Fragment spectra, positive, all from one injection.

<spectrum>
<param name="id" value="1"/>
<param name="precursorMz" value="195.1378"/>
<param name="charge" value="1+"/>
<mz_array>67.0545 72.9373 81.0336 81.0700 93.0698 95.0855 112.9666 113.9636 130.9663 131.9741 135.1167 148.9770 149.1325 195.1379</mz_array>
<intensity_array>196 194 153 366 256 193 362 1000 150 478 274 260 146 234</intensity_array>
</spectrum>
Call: Best ion formula, uncertain: C12H19O2+. Some main peaks are unassigned, so the spectrum may be mixed. Eluted at 443 s.

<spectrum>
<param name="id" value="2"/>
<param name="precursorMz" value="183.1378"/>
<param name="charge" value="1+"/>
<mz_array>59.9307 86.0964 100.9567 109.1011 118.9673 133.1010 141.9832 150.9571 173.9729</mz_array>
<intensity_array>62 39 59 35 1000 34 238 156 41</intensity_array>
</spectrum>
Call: Composition C11H19O2+; not identified further. A better scan would help confirm this. Some main peaks are unassigned, so the spectrum may be mixed. Eluted at 444 s.

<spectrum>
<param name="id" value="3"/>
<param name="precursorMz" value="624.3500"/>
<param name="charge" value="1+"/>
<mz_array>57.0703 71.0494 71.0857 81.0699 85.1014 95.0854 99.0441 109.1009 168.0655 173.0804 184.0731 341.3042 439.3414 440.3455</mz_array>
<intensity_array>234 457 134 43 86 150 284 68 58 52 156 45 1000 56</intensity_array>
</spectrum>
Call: A weak lead: PS 23:1;O, C29H54NO11P, [M+H]+. (p = 0.73). Eluted at 444 s.
Fragment ions: 57.0703: C4H9+; 71.0494: C4H7O+; 71.0857: C5H11+; 81.0699: C6H9+; 85.1014: C6H13+; 95.0854: C7H11+; 99.0441: C5H7O2+; 109.1009: C8H13+; 168.0655: C8H10NO3+; 173.0804: C8H13O4+; 184.0731: C5H15NO4P+; 341.3042: C21H41O3+; 439.3414: C26H47O5+

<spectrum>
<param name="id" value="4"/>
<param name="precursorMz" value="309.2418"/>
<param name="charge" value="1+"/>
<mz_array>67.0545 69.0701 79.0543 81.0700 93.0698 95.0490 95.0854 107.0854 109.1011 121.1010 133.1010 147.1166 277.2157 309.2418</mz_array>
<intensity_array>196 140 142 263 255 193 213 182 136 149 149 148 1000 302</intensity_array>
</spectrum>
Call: Likely the lipid FA 18:3;O methyl ester (C19H32O3, [M+H]+). (p = 0.73). Eluted at 444 s.
Fragment ions: 67.0545: C5H7+; 69.0701: C5H9+; 79.0543: C6H7+; 81.0700: C6H9+; 93.0698: C7H9+; 95.0490: C6H7O+; 95.0854: C7H11+; 107.0854: C8H11+; 109.1011: C8H13+; 121.1010: C9H13+; 133.1010: C10H13+; 147.1166: C11H15+; 277.2157: C18H29O2+ loss of CH4O; 309.2418: C19H33O3+ precursor

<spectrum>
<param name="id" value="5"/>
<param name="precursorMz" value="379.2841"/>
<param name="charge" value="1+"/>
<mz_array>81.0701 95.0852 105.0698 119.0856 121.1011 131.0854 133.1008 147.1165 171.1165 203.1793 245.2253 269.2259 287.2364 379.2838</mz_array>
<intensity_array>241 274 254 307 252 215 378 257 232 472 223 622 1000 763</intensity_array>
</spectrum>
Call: C23H39O4+; most likely C23H38O4 as [M+H]+. No structure assigned. Likely class: Glycerolipids. (p = 0.99). Eluted at 444 s.
Fragment ions: 81.0701: C6H9+; 95.0852: C7H11+; 105.0698: C8H9+; 119.0856: C9H11+; 121.1011: C9H13+; 131.0854: C10H11+; 133.1008: C10H13+; 147.1165: C11H15+; 171.1165: C13H15+; 203.1793: C15H23+; 245.2253: C18H29+; 269.2259: C20H29+; 287.2364: C20H31O+ loss of C3H8O3; 379.2838: C23H39O4+ precursor

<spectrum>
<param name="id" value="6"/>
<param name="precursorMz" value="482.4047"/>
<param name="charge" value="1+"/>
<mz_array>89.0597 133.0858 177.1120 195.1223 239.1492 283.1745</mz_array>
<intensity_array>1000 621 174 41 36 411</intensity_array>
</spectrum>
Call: C25H56NO7+; most likely C25H52O7 as [M+NH4]+. No structure assigned. Likely class: Organooxygen compounds. (p = 0.89). Eluted at 445 s.
Fragment ions: 195.1223: C8H19O5+; 283.1745: C12H27O7+
Structure candidates for C25H52O7 [M+NH4]+, most likely first: CCCCCCCCCCCCCOCCOCCOCCOCCOCCOCCO (0.27); CCCCCCCCCCCC(C)OCCOCCOCCOCCOCCOCCO (in silico) (0.08); other (0.65)

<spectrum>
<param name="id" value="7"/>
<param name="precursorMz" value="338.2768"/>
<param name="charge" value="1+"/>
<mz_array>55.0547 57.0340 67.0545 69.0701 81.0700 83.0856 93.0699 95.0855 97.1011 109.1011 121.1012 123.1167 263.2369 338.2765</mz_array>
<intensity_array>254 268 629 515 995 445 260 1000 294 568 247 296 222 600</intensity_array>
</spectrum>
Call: A weak lead: MG 18:2, C21H38O4, [M+H-H2O]+. The selected precursor is its M+1 isotope peak. (p = 0.65). Eluted at 445 s.

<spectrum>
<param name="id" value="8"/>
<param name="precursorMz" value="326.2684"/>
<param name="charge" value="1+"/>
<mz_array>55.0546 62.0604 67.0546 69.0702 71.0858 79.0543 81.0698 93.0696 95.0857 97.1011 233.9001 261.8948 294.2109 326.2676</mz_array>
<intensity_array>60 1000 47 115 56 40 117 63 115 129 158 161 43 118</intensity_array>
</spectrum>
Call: A weak lead: NAE 17:2;O, C19H35NO3, [M+H]+. (p = 0.63). Eluted at 446 s.
Fragment ions: 55.0546: C4H7+; 62.0604: C2H8NO+; 67.0546: C5H7+; 69.0702: C5H9+; 71.0858: C5H11+; 81.0698: C6H9+; 93.0696: C7H9+; 95.0857: C7H11+; 97.1011: C7H13+; 326.2676: C19H36NO3+ precursor

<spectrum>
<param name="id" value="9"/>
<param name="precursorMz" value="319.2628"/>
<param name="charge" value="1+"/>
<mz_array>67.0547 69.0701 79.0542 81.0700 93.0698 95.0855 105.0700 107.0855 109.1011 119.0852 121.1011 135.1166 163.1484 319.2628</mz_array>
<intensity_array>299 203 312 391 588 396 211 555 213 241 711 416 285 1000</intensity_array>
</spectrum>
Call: A weak lead: FA 20:3;O methyl ester, C21H36O3, [M+H-H2O]+. (p = 0.73). Eluted at 446 s.
Fragment ions: 67.0547: C5H7+; 69.0701: C5H9+; 79.0542: C6H7+; 81.0700: C6H9+; 93.0698: C7H9+; 95.0855: C7H11+; 105.0700: C8H9+; 107.0855: C8H11+; 109.1011: C8H13+; 119.0852: C9H11+; 121.1011: C9H13+; 135.1166: C10H15+; 163.1484: C12H19+; 319.2628: C21H35O2+ precursor

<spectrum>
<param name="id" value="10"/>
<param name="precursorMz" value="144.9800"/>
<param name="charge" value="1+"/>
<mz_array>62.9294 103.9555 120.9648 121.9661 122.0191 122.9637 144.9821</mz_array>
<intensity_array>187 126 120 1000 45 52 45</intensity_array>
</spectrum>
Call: Reads as inorganic or metal-containing ion. (p = 0.80). Eluted at 446 s.

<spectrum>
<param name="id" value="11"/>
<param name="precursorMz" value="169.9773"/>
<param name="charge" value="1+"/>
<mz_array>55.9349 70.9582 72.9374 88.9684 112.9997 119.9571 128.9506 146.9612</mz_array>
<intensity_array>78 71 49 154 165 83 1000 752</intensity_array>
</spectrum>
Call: Reads as inorganic or metal-containing ion. (p = 0.80). Eluted at 447 s.

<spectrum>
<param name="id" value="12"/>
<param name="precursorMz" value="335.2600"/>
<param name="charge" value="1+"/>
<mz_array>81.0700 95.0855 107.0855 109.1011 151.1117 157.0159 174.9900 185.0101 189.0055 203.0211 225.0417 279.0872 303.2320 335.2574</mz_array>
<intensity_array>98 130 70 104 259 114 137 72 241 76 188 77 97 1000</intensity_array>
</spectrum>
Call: By mass alone: 109.1011 C8H13+, 107.0855 C8H11+, 95.0855 C7H11+, 81.0700 C6H9+. Eluted at 448 s.

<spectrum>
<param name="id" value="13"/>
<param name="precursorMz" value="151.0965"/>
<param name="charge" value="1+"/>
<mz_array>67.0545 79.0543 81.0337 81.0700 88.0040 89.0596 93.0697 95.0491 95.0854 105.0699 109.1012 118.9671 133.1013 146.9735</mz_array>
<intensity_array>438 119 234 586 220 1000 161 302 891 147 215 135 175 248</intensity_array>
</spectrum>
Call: Likely Triethylene glycol, OCCOCCOCCO (C6H14O4, [M+H]+). Eluted at 449 s.

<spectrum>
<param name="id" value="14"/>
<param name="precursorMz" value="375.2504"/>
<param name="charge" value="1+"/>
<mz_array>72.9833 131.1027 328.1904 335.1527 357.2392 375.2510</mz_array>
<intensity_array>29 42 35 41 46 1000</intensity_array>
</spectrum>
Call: Composition C21H36NaO4+; not identified further. This ion alone may not settle the call. Eluted at 449 s.

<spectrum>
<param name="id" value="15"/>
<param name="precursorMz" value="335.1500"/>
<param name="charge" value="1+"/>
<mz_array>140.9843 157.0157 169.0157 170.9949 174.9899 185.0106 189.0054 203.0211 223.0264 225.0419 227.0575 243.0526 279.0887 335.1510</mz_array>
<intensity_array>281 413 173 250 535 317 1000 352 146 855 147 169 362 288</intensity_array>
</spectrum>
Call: Probably not a sample metabolite as such: nickel adduct ion, NiC16H27N3O+. (p = 0.84). Eluted at 450 s.

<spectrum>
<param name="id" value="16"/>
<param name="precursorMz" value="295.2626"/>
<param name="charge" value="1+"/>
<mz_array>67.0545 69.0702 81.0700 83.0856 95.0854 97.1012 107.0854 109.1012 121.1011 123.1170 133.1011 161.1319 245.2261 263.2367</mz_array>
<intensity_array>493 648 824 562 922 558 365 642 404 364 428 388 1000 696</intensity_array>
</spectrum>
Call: A weak lead: FA 18:1;O methyl ester, C19H36O3, [M+H-H2O]+. (p = 0.66). Eluted at 452 s.
Fragment ions: 67.0545: C5H7+; 69.0702: C5H9+; 81.0700: C6H9+; 83.0856: C6H11+; 95.0854: C7H11+; 97.1012: C7H13+; 107.0854: C8H11+; 109.1012: C8H13+; 121.1011: C9H13+; 123.1170: C9H15+; 133.1011: C10H13+; 161.1319: C12H17+; 245.2261: C18H29+ loss of CH6O2; 263.2367: C18H31O+ loss of CH4O

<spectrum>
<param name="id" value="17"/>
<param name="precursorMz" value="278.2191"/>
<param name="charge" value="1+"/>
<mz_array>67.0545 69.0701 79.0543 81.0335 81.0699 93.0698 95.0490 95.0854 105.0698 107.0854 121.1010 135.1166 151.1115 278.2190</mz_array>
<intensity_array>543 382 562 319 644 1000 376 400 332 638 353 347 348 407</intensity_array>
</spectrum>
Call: Composition C18H29O2+; not identified further. The selected precursor is its M+1 isotope peak. (p = 0.93). Eluted at 453 s.

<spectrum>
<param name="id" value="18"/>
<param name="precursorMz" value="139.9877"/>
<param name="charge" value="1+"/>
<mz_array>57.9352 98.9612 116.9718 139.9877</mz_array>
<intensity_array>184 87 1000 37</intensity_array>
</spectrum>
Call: Reads as inorganic or metal-containing ion. A better scan would help confirm this. (p = 0.78). Eluted at 456 s.

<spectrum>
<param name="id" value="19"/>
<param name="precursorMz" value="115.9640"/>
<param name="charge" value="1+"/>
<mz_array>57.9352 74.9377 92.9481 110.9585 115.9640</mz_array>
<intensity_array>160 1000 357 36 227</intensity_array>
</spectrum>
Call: Reads as inorganic or metal-containing ion. (p = 0.80). Eluted at 456 s.

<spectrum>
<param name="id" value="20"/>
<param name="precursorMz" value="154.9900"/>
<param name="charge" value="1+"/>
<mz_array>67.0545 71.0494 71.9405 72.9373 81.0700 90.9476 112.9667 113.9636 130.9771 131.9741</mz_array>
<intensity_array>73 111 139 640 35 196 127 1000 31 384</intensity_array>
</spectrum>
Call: Reads as inorganic or metal-containing ion. (p = 0.80). Eluted at 459 s.

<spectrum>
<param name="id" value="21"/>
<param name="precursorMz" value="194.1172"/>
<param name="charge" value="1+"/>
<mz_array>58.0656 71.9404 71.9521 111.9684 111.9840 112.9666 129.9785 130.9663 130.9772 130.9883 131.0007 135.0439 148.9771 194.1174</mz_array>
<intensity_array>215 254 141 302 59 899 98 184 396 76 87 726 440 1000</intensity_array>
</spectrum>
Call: Composition C11H16NO2+; not identified further. Some main peaks are unassigned, so the spectrum may be mixed. Eluted at 459 s.

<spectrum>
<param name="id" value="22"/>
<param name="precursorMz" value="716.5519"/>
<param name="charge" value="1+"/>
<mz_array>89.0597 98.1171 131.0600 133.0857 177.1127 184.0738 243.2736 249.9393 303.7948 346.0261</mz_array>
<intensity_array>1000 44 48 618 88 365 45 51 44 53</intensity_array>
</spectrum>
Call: By mass alone: 133.0857 C6H13O3+, 89.0597 C4H9O2+. Possible markers: 133.0857 (polyethylene glycol unit), 89.0597 (polyethylene glycol unit). Eluted at 460 s.

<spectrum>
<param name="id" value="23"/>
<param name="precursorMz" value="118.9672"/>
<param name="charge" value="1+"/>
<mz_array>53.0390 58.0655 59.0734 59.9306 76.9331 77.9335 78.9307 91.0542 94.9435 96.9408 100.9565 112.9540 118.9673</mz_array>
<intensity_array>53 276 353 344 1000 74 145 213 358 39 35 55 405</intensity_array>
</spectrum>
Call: Reads as inorganic or metal-containing ion. (p = 0.80). Eluted at 460 s.

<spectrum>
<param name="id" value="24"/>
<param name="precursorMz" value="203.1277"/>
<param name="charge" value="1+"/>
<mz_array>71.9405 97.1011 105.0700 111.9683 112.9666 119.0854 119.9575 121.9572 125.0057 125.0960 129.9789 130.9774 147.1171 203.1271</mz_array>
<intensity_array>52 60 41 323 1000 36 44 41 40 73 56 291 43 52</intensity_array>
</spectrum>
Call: Composition C10H19O4+; not identified further. A better scan would help confirm this. Some main peaks are unassigned, so the spectrum may be mixed. Eluted at 460 s.

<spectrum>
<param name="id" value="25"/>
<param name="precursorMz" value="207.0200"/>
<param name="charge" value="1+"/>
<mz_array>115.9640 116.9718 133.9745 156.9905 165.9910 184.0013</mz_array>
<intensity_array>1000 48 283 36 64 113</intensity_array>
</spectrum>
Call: Reads as inorganic or metal-containing ion. A better scan would help confirm this. (p = 0.78). Eluted at 461 s.

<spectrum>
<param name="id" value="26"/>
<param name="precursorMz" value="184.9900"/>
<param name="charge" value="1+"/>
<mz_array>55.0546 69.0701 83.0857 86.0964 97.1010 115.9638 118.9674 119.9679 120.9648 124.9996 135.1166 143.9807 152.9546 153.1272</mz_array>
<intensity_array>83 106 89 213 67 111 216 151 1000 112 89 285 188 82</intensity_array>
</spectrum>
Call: Reads as inorganic or metal-containing ion. (p = 0.80). Eluted at 461 s.

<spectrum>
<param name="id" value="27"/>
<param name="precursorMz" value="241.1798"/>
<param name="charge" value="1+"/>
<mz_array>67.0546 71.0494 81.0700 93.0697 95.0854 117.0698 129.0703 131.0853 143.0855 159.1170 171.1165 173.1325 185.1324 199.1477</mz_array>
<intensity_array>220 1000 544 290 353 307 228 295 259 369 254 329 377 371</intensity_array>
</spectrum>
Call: Best ion formula, uncertain: C14H25O3+. (p = 0.76). Eluted at 461 s.
Fragment ions: 67.0546: C5H7+; 71.0494: C4H7O+; 81.0700: C6H9+; 93.0697: C7H9+; 95.0854: C7H11+; 117.0698: C9H9+; 129.0703: C10H9+; 131.0853: C10H11+; 143.0855: C11H11+ loss of C3H14O3; 159.1170: C12H15+ loss of C2H10O3; 171.1165: C13H15+ loss of CH10O3; 173.1325: C13H17+ loss of CH8O3

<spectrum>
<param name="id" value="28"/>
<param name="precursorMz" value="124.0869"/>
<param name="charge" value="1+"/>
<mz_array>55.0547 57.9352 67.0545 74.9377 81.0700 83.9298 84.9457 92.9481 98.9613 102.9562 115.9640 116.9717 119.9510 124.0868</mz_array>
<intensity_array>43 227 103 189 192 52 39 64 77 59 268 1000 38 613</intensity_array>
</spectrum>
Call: Reads as inorganic or metal-containing ion. (p = 0.80). Eluted at 462 s.

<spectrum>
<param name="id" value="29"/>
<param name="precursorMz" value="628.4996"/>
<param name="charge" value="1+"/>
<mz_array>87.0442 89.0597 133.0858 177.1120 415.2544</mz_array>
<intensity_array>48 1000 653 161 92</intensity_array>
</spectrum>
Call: [M+NH4]+ of C32H66O10; a weak lead is CCCCCCCCCCCCCCOCCOCCOCCOCCOCCOCCOCCOCCOCCO or something close to it. Likely class: Organooxygen compounds. (p = 0.66). Eluted at 462 s.
Fragment ions: 87.0442: C4H7O2+; 89.0597: C4H9O2+; 133.0858: C6H13O3+; 177.1120: C8H17O4+; 415.2544: C18H39O10+
Structure candidates for C32H66O10 [M+NH4]+, most likely first: CCCCCCCCCCCCCCOCCOCCOCCOCCOCCOCCOCCOCCOCCO (0.66); other (0.34)

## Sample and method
Source: Mus musculus
Instrument: Q Exactive
Sample metadata: method: C18 reverse phase, positive ESI, Q Exactive; sex: female; material: kidney; extract: methanol-water (1:1)
Dataset: ABX 3D Mouse Plates 17-21
Tags: Antibiotics, mouse models
MassIVE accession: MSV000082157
